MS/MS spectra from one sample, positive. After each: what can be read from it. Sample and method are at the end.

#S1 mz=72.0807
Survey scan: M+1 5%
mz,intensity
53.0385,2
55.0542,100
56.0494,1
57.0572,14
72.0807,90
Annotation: Composition C4H10N+; not identified further. It comes off at 6.4 min. CE 50.
Annotated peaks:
- 72.0807 = C4H10N+ (precursor)
- 55.0542 = C4H7+ (loss of NH3)

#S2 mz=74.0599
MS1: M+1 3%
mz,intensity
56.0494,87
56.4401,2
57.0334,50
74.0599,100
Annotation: Composition C3H8NO+; not identified further. May be an in-source fragment. It comes off at 6.4 min. CE 50.
Annotated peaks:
- 74.0599 = C3H8NO+ (precursor)
- 57.0334 = C3H5O+ (loss of NH3)
- 56.0494 = C3H6N+ (loss of H2O)

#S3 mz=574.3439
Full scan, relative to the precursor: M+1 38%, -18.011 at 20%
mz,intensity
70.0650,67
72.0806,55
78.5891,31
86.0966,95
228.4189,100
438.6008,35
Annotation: Ion formula probably C26H48N5O9+. This ion alone may not settle the call. It comes off at 6.4 min. CE 50.
Annotated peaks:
- 86.0966 = C5H12N+
- 72.0806 = C4H10N+
- 70.0650 = C4H8N+

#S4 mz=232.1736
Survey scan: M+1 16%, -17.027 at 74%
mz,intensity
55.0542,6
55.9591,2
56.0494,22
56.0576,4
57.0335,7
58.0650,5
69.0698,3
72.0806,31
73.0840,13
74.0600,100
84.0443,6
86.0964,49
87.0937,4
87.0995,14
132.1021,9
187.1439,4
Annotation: [M+H]+ of C11H22N2O3; a weak lead is H-Ile-Val-OH, CCC(C)C(N)C(=O)NC(C(=O)O)C(C)C or something close to it. The selected precursor is its M+1 isotope peak. It comes off at 6.4 min. CE 50.

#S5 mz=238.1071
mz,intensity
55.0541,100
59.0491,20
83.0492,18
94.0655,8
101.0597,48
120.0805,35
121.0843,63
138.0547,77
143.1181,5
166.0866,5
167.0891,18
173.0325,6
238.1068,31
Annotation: C12H16NO4+; most likely C12H16NO4 as [M]+. No structure assigned. The spectrum may be mixed. It comes off at 6.4 min. CE 50.
Annotated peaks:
- 238.1068 = C12H16NO4+ (precursor)
- 166.0866 = C9H12NO2+ (loss of C3H4O2)
- 138.0547 = C7H8NO2+
- 120.0805 = C8H10N+
- 101.0597 = C5H9O2+
- 94.0655 = C6H8N+
- 83.0492 = C5H7O+
- 59.0491 = C3H7O+
- 55.0541 = C4H7+
Structure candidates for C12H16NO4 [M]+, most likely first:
- Cc1ccc(C(=O)O)c[n+]1CCCCC(=O)O (in silico) (0.14)
- Cc1cc(C(=O)O)cc[n+]1CCCCC(=O)O (in silico) (0.03)
- not listed (0.83)

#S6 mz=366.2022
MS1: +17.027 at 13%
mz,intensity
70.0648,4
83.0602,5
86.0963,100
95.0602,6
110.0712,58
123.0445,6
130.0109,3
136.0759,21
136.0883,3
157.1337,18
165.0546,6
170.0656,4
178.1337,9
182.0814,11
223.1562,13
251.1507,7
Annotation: [M+H]+ of C18H27N3O5; a weak lead is Ile-Ala-Tyr, CCC(C)C(N)C(=O)NC(C)C(=O)NC(Cc1ccc(O)cc1)C(=O)O or something close to it. Class: Polypeptides. It comes off at 6.4 min. CE 50.
Annotated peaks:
- 223.1562 = C13H21NO2+•
- 182.0814 = C9H12NO3+
- 178.1337 = C10H16N3+
- 165.0546 = C9H9O3+
- 157.1337 = C8H17N2O+
- 136.0759 = C8H10NO+
- 123.0445 = C7H7O2+
- 110.0712 = C5H8N3+
- 95.0602 = C5H7N2+
- 86.0963 = C5H12N+
- 83.0602 = C4H7N2+
Structure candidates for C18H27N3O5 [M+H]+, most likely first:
- Leu-Ala-Tyr, CC(C)CC(N)C(=O)NC(C)C(=O)NC(Cc1ccc(O)cc1)C(=O)O (0.16)
- Ile-Ala-Tyr, CCC(C)C(N)C(=O)NC(C)C(=O)NC(Cc1ccc(O)cc1)C(=O)O (0.10)
- not listed (0.74)

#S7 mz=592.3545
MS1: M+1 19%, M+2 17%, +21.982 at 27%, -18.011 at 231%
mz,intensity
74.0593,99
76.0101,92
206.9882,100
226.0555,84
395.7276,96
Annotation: Ion formula probably C26H50N5O10+. This ion alone may not settle the call. It comes off at 6.4 min. CE 50.
Annotated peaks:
- 226.0555 = C6H12NO8+
- 206.9882 = C4H3N2O8+
- 74.0593 = C3H8NO+

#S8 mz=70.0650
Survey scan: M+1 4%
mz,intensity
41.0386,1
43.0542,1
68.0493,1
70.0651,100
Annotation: Composition C4H8N+; not identified further. It comes off at 6.4 min. CE 50.
Annotated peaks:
- 70.0651 = C4H8N+ (precursor)
- 43.0542 = C3H7+ (loss of HCN)
- 41.0386 = C3H5+ (loss of CH3N)

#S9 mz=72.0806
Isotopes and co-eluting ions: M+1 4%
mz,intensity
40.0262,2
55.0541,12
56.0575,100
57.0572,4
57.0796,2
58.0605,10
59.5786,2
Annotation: Ion formula probably C4H10N+. This scan alone may not settle the call. Some main peaks are unassigned, so the spectrum may be mixed. It comes off at 6.5 min. CE 50.

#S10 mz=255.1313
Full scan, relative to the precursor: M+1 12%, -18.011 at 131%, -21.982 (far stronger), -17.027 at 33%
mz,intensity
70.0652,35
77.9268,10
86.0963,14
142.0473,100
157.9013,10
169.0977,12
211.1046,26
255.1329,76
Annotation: Small ions: 86.0963 C5H12N+, 70.0652 C4H8N+. Often a marker: 70.0652 (proline immonium); isomers are possible. Tentative formulas, best first: C10H20N2NaO4+ (score 0.41, explains 72%). It comes off at 6.5 min. CE 50.

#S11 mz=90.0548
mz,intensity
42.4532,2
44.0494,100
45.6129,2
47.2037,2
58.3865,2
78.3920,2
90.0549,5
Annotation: C3H8NO2+; most likely C3H7NO2 as [M+H]+. No structure assigned. This scan alone may not settle the call. It comes off at 6.5 min. CE 50.
Annotated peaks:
- 90.0549 = C3H8NO2+ (precursor)
- 44.0494 = C2H6N+ (loss of CH2O2)
Structure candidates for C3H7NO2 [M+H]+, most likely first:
- Alanine, CC(N)C(=O)O (0.31)
- not listed (0.69)

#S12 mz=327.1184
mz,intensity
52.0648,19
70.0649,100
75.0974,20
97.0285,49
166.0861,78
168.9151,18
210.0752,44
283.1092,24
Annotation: Ion formula probably C14H19N2O7+. This scan alone may not settle the call. It comes off at 6.5 min. CE 50.
Annotated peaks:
- 210.0752 = C10H12NO4+
- 166.0861 = C9H12NO2+
- 97.0285 = C5H5O2+
- 70.0649 = C4H8N+

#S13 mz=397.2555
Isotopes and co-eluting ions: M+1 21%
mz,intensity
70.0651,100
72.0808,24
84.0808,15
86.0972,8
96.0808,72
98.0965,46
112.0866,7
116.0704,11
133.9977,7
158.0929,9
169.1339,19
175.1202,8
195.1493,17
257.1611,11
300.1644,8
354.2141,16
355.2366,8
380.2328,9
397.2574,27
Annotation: Ion formula probably C18H33N6O4+. It comes off at 6.5 min. CE 50.
Annotated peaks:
- 397.2574 = C18H33N6O4+ (precursor)
- 354.2141 = C16H28N5O4+ (loss of C2H5N)
- 257.1611 = C11H21N4O3+
- 195.1493 = C11H19N2O+
- 169.1339 = C9H17N2O+
- 158.0929 = C6H12N3O2+
- 116.0704 = C5H10NO2+
- 112.0866 = C5H10N3+
- 98.0965 = C6H12N+
- 96.0808 = C6H10N+
- 86.0972 = C5H12N+
- 84.0808 = C5H10N+
- 72.0808 = C4H10N+
- 70.0651 = C4H8N+

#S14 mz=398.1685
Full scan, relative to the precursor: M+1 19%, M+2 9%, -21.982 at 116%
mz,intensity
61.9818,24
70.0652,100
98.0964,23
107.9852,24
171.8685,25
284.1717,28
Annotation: Ion formula probably C19H25N3NaO5+. This ion alone may not settle the call. It comes off at 6.5 min. CE 50.
Annotated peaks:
- 98.0964 = C6H12N+
- 70.0652 = C4H8N+

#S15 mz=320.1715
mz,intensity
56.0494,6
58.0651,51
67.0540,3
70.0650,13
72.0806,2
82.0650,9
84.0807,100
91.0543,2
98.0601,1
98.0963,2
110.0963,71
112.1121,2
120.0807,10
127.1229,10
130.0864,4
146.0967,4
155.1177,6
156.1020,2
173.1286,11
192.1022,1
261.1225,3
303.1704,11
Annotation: C15H22N5O3+; most likely C15H21N5O3 as [M+H]+. No structure assigned. This scan alone may not settle the call. The spectrum may be mixed. It comes off at 6.5 min. CE 50.
Annotated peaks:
- 173.1286 = C8H17N2O2+
- 155.1177 = C8H15N2O+
- 130.0864 = C6H12NO2+
- 127.1229 = C7H15N2+
- 120.0807 = C8H10N+
- 110.0963 = C7H12N+
- 84.0807 = C5H10N+
- 82.0650 = C5H8N+
- 70.0650 = C4H8N+
- 58.0651 = C3H8N+
- 56.0494 = C3H6N+
Structure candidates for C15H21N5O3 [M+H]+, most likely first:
- N=C(N)NCCCC1NC(=O)C(Cc2ccc(O)cc2)NC1=O (0.39)
- not listed (0.61)

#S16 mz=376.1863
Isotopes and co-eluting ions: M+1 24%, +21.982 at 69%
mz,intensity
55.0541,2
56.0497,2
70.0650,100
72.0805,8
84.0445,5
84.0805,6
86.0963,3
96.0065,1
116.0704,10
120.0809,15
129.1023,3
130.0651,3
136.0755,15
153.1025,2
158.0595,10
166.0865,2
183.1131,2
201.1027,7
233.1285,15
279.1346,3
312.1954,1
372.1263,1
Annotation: [M+H]+ of C19H25N3O5; a weak lead is Pro-Tyr-Pro, O=C(NC(Cc1ccc(O)cc1)C(=O)N1CCCC1C(=O)O)C1CCCN1 or something close to it. It comes off at 6.5 min. CE 50.
Annotated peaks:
- 233.1285 = C13H17N2O2+
- 201.1027 = C12H13N2O+
- 158.0595 = C10H8NO+
- 136.0755 = C8H10NO+
- 120.0809 = C8H10N+
- 116.0704 = C5H10NO2+
- 84.0805 = C5H10N+
- 84.0445 = C4H6NO+
- 72.0805 = C4H10N+
- 70.0650 = C4H8N+
Structure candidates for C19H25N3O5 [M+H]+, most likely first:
- Pro-Tyr-Pro, O=C(NC(Cc1ccc(O)cc1)C(=O)N1CCCC1C(=O)O)C1CCCN1 (0.24)
- not listed (0.76)

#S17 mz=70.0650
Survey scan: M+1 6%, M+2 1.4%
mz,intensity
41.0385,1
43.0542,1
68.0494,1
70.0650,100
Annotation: Composition C4H8N+; not identified further. It comes off at 6.5 min. CE 50.
Annotated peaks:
- 70.0650 = C4H8N+ (precursor)
- 43.0542 = C3H7+ (loss of HCN)
- 41.0385 = C3H5+ (loss of CH3N)

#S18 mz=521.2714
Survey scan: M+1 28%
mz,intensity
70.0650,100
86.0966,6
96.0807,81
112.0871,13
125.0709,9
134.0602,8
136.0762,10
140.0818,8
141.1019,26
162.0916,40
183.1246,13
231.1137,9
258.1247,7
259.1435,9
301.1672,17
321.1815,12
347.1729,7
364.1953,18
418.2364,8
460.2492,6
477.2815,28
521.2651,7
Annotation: Losses from the precursor: CO2 to 477.2815. Small ions: 141.1019 C7H13N2O+, 140.0818 C6H10N3O+, 125.0709 C6H9N2O+, 112.0871 C5H10N3+, 96.0807 C6H10N+, 86.0966 C5H12N+, 70.0650 C4H8N+. Often a marker: 70.0650 (proline immonium); isomers are possible. It comes off at 6.5 min. CE 50.

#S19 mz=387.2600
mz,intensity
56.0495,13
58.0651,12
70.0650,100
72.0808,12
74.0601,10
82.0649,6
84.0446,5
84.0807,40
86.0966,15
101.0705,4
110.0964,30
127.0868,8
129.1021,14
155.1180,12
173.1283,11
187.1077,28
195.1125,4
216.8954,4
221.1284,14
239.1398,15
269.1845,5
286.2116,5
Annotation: Ion formula probably C18H35N4O5+. The spectrum may be mixed. It comes off at 6.5 min. CE 50.
Annotated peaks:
- 286.2116 = C14H28N3O3+
- 195.1125 = C10H15N2O2+
- 187.1077 = C8H15N2O3+
- 173.1283 = C8H17N2O2+
- 155.1180 = C8H15N2O+
- 129.1021 = C6H13N2O+
- 127.0868 = C6H11N2O+
- 110.0964 = C7H12N+
- 101.0705 = C4H9N2O+
- 86.0966 = C5H12N+
- 84.0807 = C5H10N+
- 84.0446 = C4H6NO+
- 82.0649 = C5H8N+
- 74.0601 = C3H8NO+
- 72.0808 = C4H10N+
- 70.0650 = C4H8N+
- 58.0651 = C3H8N+
- 56.0495 = C3H6N+

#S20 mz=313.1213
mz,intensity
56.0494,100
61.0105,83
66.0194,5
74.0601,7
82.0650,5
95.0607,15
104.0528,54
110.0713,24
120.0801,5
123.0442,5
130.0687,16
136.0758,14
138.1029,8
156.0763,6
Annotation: Likely Methionyl-tyrosine, CSCCC(N)C(=O)NC(Cc1ccc(O)cc1)C(=O)O or a close isomer (C14H20N2O4S, [M+H]+). Class: Carboxylic acids and derivatives. It comes off at 6.5 min. CE 50.
Annotated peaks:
- 136.0758 = C8H10NO+
- 130.0687 = C6H12NS+
- 123.0442 = C7H7O2+
- 120.0801 = C8H10N+
- 104.0528 = C4H10NS+
- 95.0607 = C5H7N2+
- 82.0650 = C5H8N+
- 74.0601 = C3H8NO+
- 61.0105 = C2H5S+
- 56.0494 = C3H6N+
Structure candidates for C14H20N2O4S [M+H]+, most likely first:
- Methionyl-tyrosine, CSCCC(N)C(=O)NC(Cc1ccc(O)cc1)C(=O)O (0.74)
- CSCCC(N)C(=O)Oc1ccc(CC(N)C(=O)O)cc1 (0.04)
- not listed (0.22)

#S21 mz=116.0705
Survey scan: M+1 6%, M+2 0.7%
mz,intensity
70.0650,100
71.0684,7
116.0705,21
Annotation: Composition C5H10NO2+; not identified further. Class: Carboxylic acids and derivatives. May be an in-source fragment. It comes off at 6.5 min. CE 50.
Annotated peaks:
- 116.0705 = C5H10NO2+ (precursor)
- 70.0650 = C4H8N+ (loss of CH2O2)

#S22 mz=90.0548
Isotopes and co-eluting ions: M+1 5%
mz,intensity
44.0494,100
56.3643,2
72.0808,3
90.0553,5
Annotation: Composition C3H8NO2+; not identified further. Class: Carboxylic acids and derivatives. May be an in-source fragment. It comes off at 6.6 min. CE 50.
Annotated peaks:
- 90.0553 = C3H8NO2+ (precursor)
- 44.0494 = C2H6N+ (loss of CH2O2)

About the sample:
Source: Escherichia coli
Instrument: Thermo Orbitrap Exploris 240
Time: 2 h
Strain: clinical isolate
Dose: 4x MIC
Material: culture supernatant
Project: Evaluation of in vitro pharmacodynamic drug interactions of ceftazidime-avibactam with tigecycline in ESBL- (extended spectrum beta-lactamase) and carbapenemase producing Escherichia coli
